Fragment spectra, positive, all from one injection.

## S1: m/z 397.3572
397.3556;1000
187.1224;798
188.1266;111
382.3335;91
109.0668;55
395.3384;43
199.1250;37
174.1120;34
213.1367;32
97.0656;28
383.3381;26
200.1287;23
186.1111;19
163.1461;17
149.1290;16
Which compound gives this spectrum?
Tentative formulas, best first: C27H45N2+ (49% of fragment height). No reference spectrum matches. Retention time: 9.5 min.

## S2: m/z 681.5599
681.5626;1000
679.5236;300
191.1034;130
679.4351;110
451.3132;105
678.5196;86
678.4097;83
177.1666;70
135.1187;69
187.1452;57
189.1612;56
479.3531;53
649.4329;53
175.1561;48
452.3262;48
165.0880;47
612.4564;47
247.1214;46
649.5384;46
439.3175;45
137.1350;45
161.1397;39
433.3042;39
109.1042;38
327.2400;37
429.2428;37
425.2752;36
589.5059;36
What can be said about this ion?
Precursor loses CH4O to 649.5384. By mass alone: 161.1397 C6H17N4O+. No confident formula. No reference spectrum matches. Retention time: 9.5 min.

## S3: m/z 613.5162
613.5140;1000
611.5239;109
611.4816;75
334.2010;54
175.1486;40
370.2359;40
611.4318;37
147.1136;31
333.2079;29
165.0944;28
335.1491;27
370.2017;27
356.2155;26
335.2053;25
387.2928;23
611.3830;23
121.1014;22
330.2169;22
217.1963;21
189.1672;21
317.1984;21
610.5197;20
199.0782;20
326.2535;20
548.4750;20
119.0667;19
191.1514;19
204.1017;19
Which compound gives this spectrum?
By mass alone: 121.1014 C9H13+. No confident formula. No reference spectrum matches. Retention time: 9.5 min.

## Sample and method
Source given for the study: animalia
Instrument: maXis
Preparation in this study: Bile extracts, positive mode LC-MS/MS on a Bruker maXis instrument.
Material: feces
Method: positive mode LC-MS/MS, maXis
Title: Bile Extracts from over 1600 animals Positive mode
